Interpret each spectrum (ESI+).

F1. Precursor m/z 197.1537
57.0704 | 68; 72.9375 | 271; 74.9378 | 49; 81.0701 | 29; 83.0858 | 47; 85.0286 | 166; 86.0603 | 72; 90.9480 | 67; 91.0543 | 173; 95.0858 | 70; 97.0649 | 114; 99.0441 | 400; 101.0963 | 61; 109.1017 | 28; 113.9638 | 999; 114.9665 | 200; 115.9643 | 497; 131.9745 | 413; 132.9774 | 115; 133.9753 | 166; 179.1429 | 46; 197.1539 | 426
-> Tentative composition C12H21O2+. Much of the strong signal is not assigned to this ion. Retention 2.4 min.

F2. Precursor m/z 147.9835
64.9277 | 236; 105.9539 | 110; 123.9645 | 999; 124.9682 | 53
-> Likely inorganic or metal-containing ion. Confidence 0.80. Retention 2.5 min.

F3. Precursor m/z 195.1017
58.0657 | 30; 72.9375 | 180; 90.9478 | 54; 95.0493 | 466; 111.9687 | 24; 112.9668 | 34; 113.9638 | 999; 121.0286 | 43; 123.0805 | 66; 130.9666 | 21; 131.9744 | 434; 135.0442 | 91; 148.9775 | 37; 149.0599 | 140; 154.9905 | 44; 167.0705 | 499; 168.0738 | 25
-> Tentative composition C11H15O3+. Much of the strong signal is not assigned to this ion. Retention 2.4 min.

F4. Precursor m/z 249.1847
57.0705 | 134 = C4H9+; 64.9418 | 15; 91.9117 | 18; 109.1013 | 18; 113.9660 | 18; 121.1260 | 15; 124.0869 | 23; 133.1010 | 28 = C10H13+; 137.0598 | 133 = C8H9O2+; 150.0672 | 21; 151.1482 | 26 = C11H19+; 166.8211 | 19; 193.1227 | 546 = C12H17O2+; 194.1255 | 23; 209.1546 | 22 = C13H21O2+; 249.1850 | 999 = precursor
-> Likely 3',5'-Bis(tert-butyl)-4'-hydroxyacetophenone, CC(=O)c1cc(C(C)(C)C)c(O)c(C(C)(C)C)c1 or a close isomer (C16H24O2, [M+H]+). Confidence 0.70. Retention 2.5 min.
Possible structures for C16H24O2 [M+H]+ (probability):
- 3',5'-Bis(tert-butyl)-4'-hydroxyacetophenone, CC(=O)c1cc(C(C)(C)C)c(O)c(C(C)(C)C)c1: 46%
- 1-(3,5-ditert-butyl-2-hydroxyphenyl)ethanone, CC(=O)c1cc(C(C)(C)C)cc(C(C)(C)C)c1O: 3%
- 7-tert-butyl-2,2,8-trimethyl-3,4-dihydrochromen-6-ol, Cc1c2c(cc(O)c1C(C)(C)C)CCC(C)(C)O2: 3%
- something else: 48%

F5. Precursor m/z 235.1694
57.0704 | 233 = C4H9+; 75.9333 | 44; 99.0444 | 54 = C5H7O2+; 107.0857 | 46 = C8H11+; 109.1013 | 59 = C8H13+; 121.1014 | 60 = C9H13+; 123.0808 | 53 = C8H11O+; 133.1015 | 52 = C10H13+; 137.1329 | 163 = C10H17+; 179.1063 | 169 = C11H15O2+; 200.8874 | 39; 217.1962 | 79; 221.1179 | 56; 235.1690 | 999 = precursor
-> Tentatively 3,5-Ditert-butyl-4-hydroxybenzaldehyde, CC(C)(C)c1cc(C=O)cc(C(C)(C)C)c1O (C15H22O2, [M+H]+). Class: Prenol lipids. Confidence 0.57. Retention 2.5 min.
Possible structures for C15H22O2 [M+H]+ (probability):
- 3,5-Ditert-butyl-4-hydroxybenzaldehyde, CC(C)(C)c1cc(C=O)cc(C(C)(C)C)c1O: 57%
- 3,5-Di-tert-butylsalicylaldehyde, CC(C)(C)c1cc(C=O)c(O)c(C(C)(C)C)c1: 7%
- (1,7,7-trimethyl-2-bicyclo[2.2.1]heptanyl) pent-4-ynoate, C#CCCC(=O)OC1CC2CCC1(C)C2(C)C: 3%
- something else: 33%

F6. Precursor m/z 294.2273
54.0076 | 24; 57.0707 | 159 = C4H9+; 59.0497 | 999 = C3H7O+; 80.9484 | 60; 87.0447 | 121 = C4H7O2+; 90.9768 | 786; 104.8630 | 25; 109.1019 | 49 = C8H13+; 115.1120 | 101 = C7H15O+; 151.0000 | 26; 158.9643 | 198; 161.1326 | 33; 173.1546 | 116 = C10H21O2+; 179.1427 | 34
-> Tentative composition C14H32NO5+. Confidence 0.69. Retention 2.5 min.

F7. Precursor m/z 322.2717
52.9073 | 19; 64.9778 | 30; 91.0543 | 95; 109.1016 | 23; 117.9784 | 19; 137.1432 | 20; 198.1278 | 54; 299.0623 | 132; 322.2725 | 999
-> Ion formula C18H37NNaO2+; adduct and structure open. Another ion of the same compound would help confirm this. Retention 2.5 min.

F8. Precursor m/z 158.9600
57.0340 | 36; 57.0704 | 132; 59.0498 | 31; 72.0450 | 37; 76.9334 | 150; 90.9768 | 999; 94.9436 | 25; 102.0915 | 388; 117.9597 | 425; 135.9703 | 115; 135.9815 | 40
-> Likely inorganic or metal-containing ion. Confidence 0.80. Retention 2.5 min.

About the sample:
Instrument: Q Exactive
Run type: blank
Title: ONR Primary - Rat - fecal
